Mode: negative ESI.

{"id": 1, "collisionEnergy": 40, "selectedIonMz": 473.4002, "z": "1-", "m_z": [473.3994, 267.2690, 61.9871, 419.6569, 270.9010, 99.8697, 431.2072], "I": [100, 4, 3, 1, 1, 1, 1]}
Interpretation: Best ion formula, uncertain: C31H53O3-. A better scan would help confirm this. tR 11.9 min.

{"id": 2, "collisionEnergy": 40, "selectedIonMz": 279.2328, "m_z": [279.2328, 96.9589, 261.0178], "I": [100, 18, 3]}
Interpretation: The ion is C18H31O2-. A better scan would help confirm this. tR 11.9 min.

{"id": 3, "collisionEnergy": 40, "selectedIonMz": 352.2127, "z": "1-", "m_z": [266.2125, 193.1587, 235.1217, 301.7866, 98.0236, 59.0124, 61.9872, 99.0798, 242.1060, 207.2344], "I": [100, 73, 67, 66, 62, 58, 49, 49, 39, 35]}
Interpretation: Best ion formula, uncertain: C19H30NO5-. A better scan would help confirm this. tR 12.0 min.

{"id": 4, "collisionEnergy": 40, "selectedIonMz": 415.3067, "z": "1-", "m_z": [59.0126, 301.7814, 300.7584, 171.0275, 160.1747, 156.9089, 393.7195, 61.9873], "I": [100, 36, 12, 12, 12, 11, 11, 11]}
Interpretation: Best ion formula, uncertain: C23H43O6-. A better scan would help confirm this. Much of the strong signal is not assigned to this ion. tR 11.9 min.

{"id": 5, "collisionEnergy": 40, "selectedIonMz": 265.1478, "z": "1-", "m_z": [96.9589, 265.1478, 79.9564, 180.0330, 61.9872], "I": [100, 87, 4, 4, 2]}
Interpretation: The ion is C12H25O4S-. A better scan would help confirm this. tR 11.9 min.

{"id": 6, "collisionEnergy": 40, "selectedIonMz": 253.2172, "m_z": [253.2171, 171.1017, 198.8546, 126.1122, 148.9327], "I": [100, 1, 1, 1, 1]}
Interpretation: Best ion formula, uncertain: C16H29O2-. A better scan would help confirm this. tR 11.9 min.

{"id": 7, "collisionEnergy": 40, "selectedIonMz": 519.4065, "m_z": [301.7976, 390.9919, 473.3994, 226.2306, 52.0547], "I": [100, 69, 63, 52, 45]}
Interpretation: Best ion formula, uncertain: C32H55O5-. A better scan would help confirm this. tR 11.9 min.

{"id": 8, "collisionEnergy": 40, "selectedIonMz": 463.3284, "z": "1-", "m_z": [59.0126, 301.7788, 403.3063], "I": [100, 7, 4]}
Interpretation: Best ion formula, uncertain: C24H47O8-. A better scan would help confirm this. tR 12.0 min.

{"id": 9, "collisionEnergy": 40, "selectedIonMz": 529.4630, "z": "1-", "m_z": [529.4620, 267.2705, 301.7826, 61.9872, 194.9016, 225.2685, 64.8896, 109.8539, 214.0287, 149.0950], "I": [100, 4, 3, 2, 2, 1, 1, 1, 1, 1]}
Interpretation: The ion is C35H61O3-. A better scan would help confirm this. tR 12.0 min.

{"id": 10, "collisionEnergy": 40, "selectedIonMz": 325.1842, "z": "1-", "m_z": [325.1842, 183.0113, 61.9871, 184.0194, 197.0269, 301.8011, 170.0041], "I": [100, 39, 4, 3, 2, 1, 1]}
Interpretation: [M-H]- of C18H30O3S; a weak lead is 4-dodecan-6-ylbenzenesulfonic acid, CCCCCCC(CCCCC)c1ccc(S(=O)(=O)O)cc1 or something close to it. Likely class: Benzene and substituted derivatives. Confidence 0.52. tR 11.9 min.
Peak assignments: 183.0113: C8H7O3S- | 197.0269: C9H9O3S- | 325.1842: C18H29O3S- precursor
Possible structures for C18H30O3S [M-H]- (probability): 4-dodecan-3-ylbenzenesulfonic acid, CCCCCCCCCC(CC)c1ccc(S(=O)(=O)O)cc1 0.30 | 4-dodecan-2-ylbenzenesulfonic acid, CCCCCCCCCCC(C)c1ccc(S(=O)(=O)O)cc1 0.09 | 4-dodecan-6-ylbenzenesulfonic acid, CCCCCCC(CCCCC)c1ccc(S(=O)(=O)O)cc1 0.03 | 4-(4,6,8-trimethylnonan-3-yl)benzenesulfonic acid, CCC(c1ccc(S(=O)(=O)O)cc1)C(C)CC(C)CC(C)C 0.03 | none of these 0.55

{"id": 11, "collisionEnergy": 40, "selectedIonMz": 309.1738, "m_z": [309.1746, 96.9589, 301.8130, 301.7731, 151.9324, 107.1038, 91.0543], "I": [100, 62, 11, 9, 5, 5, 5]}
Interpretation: The ion is C14H29O5S-. A better scan would help confirm this. tR 11.9 min.

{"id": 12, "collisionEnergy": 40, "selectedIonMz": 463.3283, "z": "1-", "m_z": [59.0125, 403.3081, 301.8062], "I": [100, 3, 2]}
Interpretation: Best ion formula, uncertain: C24H47O8-. A better scan would help confirm this. tR 11.9 min.

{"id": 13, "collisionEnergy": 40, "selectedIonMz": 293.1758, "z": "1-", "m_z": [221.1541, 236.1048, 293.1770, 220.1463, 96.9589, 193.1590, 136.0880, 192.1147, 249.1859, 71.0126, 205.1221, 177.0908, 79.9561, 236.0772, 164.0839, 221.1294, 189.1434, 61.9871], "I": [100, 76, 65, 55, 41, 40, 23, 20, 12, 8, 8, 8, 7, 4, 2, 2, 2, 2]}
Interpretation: Mass differences fit CO2 to 249.1859. Tentative formulas, best first: C17H25O4- (score 0.79, explains 52%). Under C17H25O4-: fragments: 249.1859 C16H25O2-, 221.1541 C14H21O2-, 193.1590 C13H21O-. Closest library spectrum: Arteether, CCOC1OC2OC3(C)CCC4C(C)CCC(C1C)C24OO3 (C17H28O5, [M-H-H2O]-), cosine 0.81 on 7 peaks; too weak to name it. tR 12.0 min.

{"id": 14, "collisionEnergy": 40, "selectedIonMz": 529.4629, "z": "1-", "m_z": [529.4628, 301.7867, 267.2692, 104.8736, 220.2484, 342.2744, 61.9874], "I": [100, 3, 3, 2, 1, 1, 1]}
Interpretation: Best ion formula, uncertain: C35H61O3-. A better scan would help confirm this. tR 11.9 min.

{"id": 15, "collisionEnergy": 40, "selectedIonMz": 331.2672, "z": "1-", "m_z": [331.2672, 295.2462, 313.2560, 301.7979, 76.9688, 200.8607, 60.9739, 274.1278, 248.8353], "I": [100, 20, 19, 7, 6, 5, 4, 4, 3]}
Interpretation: Best ion formula, uncertain: C19H39O2S-. A better scan would help confirm this. Confidence 0.71. tR 11.9 min.
Peak assignments: 295.2462: C19H35S- | 313.2560: C19H37OS- | 331.2672: C19H39O2S- precursor

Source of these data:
Sample origin: Homo sapiens; Rickettsia parkeri
MS platform: Thermo Q Exactive HF hybrid Orbitrap
Strain: A549
Material: A549 cells
Time: 4 days
Treatment: Rickettsia parkeri infection
Data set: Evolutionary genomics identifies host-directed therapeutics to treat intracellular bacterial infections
